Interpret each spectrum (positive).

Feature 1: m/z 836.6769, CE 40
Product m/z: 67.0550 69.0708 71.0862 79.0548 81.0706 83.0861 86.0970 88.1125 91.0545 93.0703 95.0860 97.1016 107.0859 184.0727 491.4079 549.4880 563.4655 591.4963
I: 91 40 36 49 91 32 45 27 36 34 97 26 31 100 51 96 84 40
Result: Low-mass fragments fit 107.0859 C8H11+, 97.1016 C7H13+, 95.0860 C7H11+, 93.0703 C7H9+, 91.0545 C7H7+, 88.1125 C5H14N+, 86.0970 C5H12N+, 83.0861 C6H11+, 81.0706 C6H9+, 79.0548 C6H7+, 71.0862 C5H11+, 69.0708 C5H9+, 67.0550 C5H7+. No confident formula. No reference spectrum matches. The spectrum may be mixed. Retention 14.6 min.

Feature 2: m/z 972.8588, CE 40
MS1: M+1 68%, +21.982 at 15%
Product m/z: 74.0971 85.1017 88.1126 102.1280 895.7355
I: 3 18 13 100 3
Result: Low-mass fragments fit 102.1280 C6H16N+, 88.1126 C5H14N+, 85.1017 C6H13+. No confident formula. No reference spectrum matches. Retention 14.6 min.

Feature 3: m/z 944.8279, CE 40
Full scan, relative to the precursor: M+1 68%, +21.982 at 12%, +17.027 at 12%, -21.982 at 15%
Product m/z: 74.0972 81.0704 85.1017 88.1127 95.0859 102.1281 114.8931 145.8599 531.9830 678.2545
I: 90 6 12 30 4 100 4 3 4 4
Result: Low-mass fragments fit 102.1281 C6H16N+, 88.1127 C5H14N+, 85.1017 C6H13+, 81.0704 C6H9+, 74.0972 C4H12N+. No confident formula. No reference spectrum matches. Retention 14.6 min.

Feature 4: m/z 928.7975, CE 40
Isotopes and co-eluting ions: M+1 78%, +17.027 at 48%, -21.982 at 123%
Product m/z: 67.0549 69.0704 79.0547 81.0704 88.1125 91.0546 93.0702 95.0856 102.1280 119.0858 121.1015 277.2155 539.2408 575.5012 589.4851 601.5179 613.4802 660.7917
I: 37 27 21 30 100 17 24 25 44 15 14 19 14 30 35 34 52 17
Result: Low-mass fragments fit 121.1015 C9H13+, 119.0858 C9H11+, 102.1280 C6H16N+, 95.0856 C7H11+, 93.0702 C7H9+, 91.0546 C7H7+, 88.1125 C5H14N+, 81.0704 C6H9+, 79.0547 C6H7+, 69.0704 C5H9+, 67.0549 C5H7+. No confident formula. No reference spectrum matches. Retention 14.6 min.

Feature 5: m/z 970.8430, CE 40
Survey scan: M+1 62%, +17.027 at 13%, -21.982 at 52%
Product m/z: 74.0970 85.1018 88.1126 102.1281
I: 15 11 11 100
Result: Low-mass fragments fit 102.1281 C6H16N+, 88.1126 C5H14N+, 85.1018 C6H13+, 74.0970 C4H12N+. No confident formula. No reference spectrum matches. Retention 14.6 min.

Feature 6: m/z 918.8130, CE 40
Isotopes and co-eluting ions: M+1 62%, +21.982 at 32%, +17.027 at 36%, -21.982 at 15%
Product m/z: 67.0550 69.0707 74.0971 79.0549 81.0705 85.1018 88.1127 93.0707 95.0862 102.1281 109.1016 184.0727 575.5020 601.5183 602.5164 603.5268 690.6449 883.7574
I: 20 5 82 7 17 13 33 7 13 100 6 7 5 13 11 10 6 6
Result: Low-mass fragments fit 109.1016 C8H13+, 102.1281 C6H16N+, 95.0862 C7H11+, 93.0707 C7H9+, 88.1127 C5H14N+, 85.1018 C6H13+, 81.0705 C6H9+, 79.0549 C6H7+, 74.0971 C4H12N+, 69.0707 C5H9+, 67.0550 C5H7+. No confident formula. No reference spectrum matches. Retention 14.6 min.

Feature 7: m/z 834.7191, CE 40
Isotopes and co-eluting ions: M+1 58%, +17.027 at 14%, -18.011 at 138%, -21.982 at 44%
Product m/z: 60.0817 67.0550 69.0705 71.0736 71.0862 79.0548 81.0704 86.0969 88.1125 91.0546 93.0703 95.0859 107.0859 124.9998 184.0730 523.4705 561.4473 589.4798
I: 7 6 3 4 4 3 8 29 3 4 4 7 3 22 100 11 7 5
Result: Low-mass fragments fit 95.0859 C7H11+, 86.0969 C5H12N+, 81.0704 C6H9+, 67.0550 C5H7+, 60.0817 C3H10N+. No confident formula. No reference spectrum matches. Retention 14.6 min.

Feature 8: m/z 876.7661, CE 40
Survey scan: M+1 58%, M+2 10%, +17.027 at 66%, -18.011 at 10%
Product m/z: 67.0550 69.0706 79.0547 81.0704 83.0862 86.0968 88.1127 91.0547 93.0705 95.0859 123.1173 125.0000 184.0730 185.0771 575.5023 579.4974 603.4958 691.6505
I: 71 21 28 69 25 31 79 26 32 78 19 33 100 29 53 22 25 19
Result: Low-mass fragments fit 123.1173 C9H15+, 95.0859 C7H11+, 93.0705 C7H9+, 91.0547 C7H7+, 88.1127 C5H14N+, 86.0968 C5H12N+, 83.0862 C6H11+, 81.0704 C6H9+, 79.0547 C6H7+, 69.0706 C5H9+, 67.0550 C5H7+. No confident formula. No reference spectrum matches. Retention 14.7 min.

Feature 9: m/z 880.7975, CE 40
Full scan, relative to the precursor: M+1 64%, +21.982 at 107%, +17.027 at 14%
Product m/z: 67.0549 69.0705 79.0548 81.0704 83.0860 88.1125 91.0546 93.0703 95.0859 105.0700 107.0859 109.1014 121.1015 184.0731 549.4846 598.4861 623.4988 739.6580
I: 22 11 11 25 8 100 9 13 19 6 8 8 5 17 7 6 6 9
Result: Low-mass fragments fit 121.1015 C9H13+, 109.1014 C8H13+, 107.0859 C8H11+, 105.0700 C8H9+, 95.0859 C7H11+, 93.0703 C7H9+, 91.0546 C7H7+, 88.1125 C5H14N+, 83.0860 C6H11+, 81.0704 C6H9+, 79.0548 C6H7+, 69.0705 C5H9+, 67.0549 C5H7+. No confident formula. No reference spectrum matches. Retention 14.7 min.

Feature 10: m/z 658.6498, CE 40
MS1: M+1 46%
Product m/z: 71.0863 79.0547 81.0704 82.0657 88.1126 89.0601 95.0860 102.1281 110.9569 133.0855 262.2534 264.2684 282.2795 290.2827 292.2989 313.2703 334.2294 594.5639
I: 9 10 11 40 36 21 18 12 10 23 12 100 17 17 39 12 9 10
label: [C5H11+] [C6H7+] [C6H9+] [C5H8N+] [C5H14N+] - [C7H11+] [C6H16N+] - - [C18H32N+] [C18H34N+] [C18H36NO+] - - - - -
Result: Ion formula probably C44H84NO2+. (p = 0.85). Retention 14.7 min.

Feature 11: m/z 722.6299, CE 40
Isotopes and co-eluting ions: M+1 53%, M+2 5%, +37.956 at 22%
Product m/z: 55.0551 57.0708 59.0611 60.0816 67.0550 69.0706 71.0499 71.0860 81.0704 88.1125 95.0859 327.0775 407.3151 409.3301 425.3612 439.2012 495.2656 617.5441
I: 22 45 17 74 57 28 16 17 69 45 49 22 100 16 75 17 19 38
label: [C4H7+] [C4H9+] - - [C5H7+] [C5H9+] [C4H7O+] [C5H11+] [C6H9+] - [C7H11+] - [C25H43O4+] [C25H45O4+] - - - -
Result: Ion formula probably C44H84NO6+. (p = 0.54). Retention 14.7 min.

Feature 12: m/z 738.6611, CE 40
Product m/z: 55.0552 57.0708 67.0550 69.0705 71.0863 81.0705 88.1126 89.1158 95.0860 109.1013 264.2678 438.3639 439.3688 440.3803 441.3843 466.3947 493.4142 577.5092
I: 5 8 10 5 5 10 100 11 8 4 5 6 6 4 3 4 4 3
label: [C4H7+] [C4H9+] [C5H7+] [C5H9+] [C5H11+] [C6H9+] - - [C7H11+] - [C18H34N+] - - - - - - -
Result: Ion formula probably C45H88NO6+. This spectrum alone may not be enough to confirm it. (p = 0.68) The spectrum may be mixed. Retention 14.7 min.

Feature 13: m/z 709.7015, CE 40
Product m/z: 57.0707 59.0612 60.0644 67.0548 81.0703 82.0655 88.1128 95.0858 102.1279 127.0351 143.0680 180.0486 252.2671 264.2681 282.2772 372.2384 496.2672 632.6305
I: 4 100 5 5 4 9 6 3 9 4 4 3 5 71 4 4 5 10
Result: Low-mass fragments fit 102.1279 C6H16N+, 88.1128 C5H14N+, 82.0655 C5H8N+, 59.0612 C2H7N2+. No confident formula. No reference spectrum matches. The spectrum may be mixed. Retention 14.7 min.

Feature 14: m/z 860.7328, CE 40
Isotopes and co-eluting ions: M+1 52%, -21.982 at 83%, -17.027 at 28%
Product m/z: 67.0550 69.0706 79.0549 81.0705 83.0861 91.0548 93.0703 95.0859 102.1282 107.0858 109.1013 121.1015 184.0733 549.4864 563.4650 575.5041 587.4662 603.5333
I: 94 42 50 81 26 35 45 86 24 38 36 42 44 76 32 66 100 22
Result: Low-mass fragments fit 121.1015 C9H13+, 109.1013 C8H13+, 107.0858 C8H11+, 102.1282 C6H16N+, 95.0859 C7H11+, 93.0703 C7H9+, 91.0548 C7H7+, 83.0861 C6H11+, 81.0705 C6H9+, 79.0549 C6H7+, 69.0706 C5H9+, 67.0550 C5H7+. No confident formula. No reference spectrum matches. Retention 14.7 min.

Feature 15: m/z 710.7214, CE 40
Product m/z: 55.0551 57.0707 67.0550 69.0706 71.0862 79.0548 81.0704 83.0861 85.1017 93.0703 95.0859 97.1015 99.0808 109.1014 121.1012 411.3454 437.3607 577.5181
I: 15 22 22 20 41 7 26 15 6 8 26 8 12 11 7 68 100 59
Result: Low-mass fragments fit 121.1012 C9H13+, 109.1014 C8H13+, 97.1015 C7H13+, 95.0859 C7H11+, 93.0703 C7H9+, 85.1017 C6H13+, 83.0861 C6H11+, 81.0704 C6H9+, 79.0548 C6H7+, 71.0862 C5H11+, 69.0706 C5H9+, 67.0550 C5H7+, 57.0707 C4H9+, 55.0551 C4H7+. No confident formula. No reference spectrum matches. The spectrum may be mixed. Retention 14.7 min.

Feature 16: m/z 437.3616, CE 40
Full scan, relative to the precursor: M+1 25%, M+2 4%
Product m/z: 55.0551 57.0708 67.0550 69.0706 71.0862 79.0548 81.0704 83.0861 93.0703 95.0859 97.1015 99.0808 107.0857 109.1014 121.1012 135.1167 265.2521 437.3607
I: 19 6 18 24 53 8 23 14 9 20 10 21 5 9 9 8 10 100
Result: Tentative formulas, best first: C27H49O4+ 0.89. The first would be C27H48O4 as [M+H]+. If C27H49O4+: assigned ions: 265.2521 C18H33O+, 135.1167 C10H15+, 121.1012 C9H13+, 109.1014 C8H13+, 107.0857 C8H11+, 99.0808 C6H11O+, 97.1015 C7H13+, 95.0859 C7H11+, 93.0703 C7H9+, 83.0861 C6H11+, 81.0704 C6H9+, 79.0548 C6H7+, 71.0862 C5H11+, 69.0706 C5H9+, 67.0550 C5H7+, 57.0708 C4H9+, 55.0551 C4H7+. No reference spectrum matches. Retention 14.7 min.

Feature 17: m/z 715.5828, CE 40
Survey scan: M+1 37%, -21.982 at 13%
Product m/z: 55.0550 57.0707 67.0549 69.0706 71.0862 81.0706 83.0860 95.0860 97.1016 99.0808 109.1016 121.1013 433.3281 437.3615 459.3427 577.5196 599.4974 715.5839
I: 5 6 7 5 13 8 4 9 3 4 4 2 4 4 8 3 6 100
label: [C4H7+] [C4H9+] [C5H7+] [C5H9+] [C5H11+] [C6H9+] [C6H11+] [C7H11+] [C7H13+] [C6H11O+] [C8H13+] [C9H13+] [C25H46NaO4+] - - - - [C43H80NaO6+ precursor]
Result: Likely formula C43H80O6 ([M+Na]+, ion C43H80NaO6+). Class: Glycerolipids. (p = 0.95). Retention 14.7 min.

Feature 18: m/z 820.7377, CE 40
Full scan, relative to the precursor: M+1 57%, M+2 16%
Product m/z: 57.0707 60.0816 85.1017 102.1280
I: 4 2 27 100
label: [C4H9+] - [C6H13+] -
Result: Ion formula probably C51H98NO6+. Class: Glycerolipids. (p = 0.86). Retention 14.7 min.

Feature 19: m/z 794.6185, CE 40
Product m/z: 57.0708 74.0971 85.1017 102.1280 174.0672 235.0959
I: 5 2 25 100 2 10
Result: Low-mass fragments fit 102.1280 C6H16N+, 85.1017 C6H13+. No confident formula. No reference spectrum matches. The spectrum may be mixed. Retention 14.7 min.

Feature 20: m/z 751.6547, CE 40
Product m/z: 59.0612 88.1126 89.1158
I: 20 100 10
label: [C2H7N2+] [C5H14N+] -
Result: Ion formula probably C45H87N2O6+. Another ion of the same compound would help confirm this. (p = 0.90) The spectrum may be mixed. Retention 14.7 min.

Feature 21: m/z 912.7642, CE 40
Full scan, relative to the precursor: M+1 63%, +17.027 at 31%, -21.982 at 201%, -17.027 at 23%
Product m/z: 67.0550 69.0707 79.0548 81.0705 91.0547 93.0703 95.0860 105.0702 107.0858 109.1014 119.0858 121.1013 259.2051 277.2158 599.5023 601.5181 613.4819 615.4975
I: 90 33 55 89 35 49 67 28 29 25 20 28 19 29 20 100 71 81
label: [C5H7+] [C5H9+] [C6H7+] [C6H9+] [C7H7+] [C7H9+] [C7H11+] [C8H9+] [C8H11+] [C8H13+] [C9H11+] [C9H13+] [C18H27O+] [C18H29O2+] [C39H67O4+] [C39H69O4+] [C39H65O5+] [C39H67O5+]
Result: Ion formula probably C57H102NO7+. Retention 14.7 min.

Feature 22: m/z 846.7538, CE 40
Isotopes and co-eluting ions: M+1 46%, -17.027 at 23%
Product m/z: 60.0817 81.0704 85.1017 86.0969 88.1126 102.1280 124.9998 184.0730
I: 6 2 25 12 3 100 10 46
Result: Low-mass fragments fit 102.1280 C6H16N+, 86.0969 C5H12N+, 85.1017 C6H13+, 60.0817 C3H10N+. No confident formula. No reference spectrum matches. Retention 14.7 min.

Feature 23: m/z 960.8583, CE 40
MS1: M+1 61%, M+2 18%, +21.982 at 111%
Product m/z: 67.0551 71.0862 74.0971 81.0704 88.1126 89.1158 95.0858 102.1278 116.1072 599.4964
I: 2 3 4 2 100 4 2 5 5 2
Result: Low-mass fragments fit 102.1278 C6H16N+, 88.1126 C5H14N+. No confident formula. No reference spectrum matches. Retention 14.8 min.

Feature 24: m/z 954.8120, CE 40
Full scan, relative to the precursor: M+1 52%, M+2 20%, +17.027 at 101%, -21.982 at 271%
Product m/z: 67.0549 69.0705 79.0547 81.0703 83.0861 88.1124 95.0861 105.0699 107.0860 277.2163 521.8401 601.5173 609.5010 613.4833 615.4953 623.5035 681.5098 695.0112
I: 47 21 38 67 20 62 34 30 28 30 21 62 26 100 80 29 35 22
label: [C5H7+] [C5H9+] [C6H7+] [C6H9+] [C6H11+] - [C7H11+] [C8H9+] [C8H11+] [C18H29O2+] - [C39H69O4+] [C36H67NO6+•] [C39H65O5+] - [C41H67O4+] - -
Result: Ion formula probably C60H108NO7+. (p = 0.51). Retention 14.8 min.

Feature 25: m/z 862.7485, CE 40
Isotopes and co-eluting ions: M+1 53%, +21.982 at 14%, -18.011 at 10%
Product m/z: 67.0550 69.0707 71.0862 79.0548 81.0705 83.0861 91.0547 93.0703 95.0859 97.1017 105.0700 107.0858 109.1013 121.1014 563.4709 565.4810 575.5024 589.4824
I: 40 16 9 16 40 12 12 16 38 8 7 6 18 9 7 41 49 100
label: [C5H7+] [C5H9+] [C5H11+] [C6H7+] [C6H9+] [C6H11+] [C7H7+] [C7H9+] [C7H11+] [C7H13+] [C8H9+] [C8H11+] [C8H13+] [C9H13+] [C35H63O5+] [C35H65O5+] [C37H67O4+] [C37H65O5+]
Result: Likely formula C53H96O7 ([M+NH4]+, ion C53H100NO7+). Class: Glycerolipids. (p = 0.91). Retention 14.8 min.

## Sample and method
Organism: Mus musculus
MS platform: Thermo Q Exactive Plus Orbitrap
Sample metadata: genotype: Fgf21 floxed control (wild type); method: positive ion mode, reversed phase C18; treatment: sham surgery (control); material: heart; time: 2 weeks post-surgery
Dataset: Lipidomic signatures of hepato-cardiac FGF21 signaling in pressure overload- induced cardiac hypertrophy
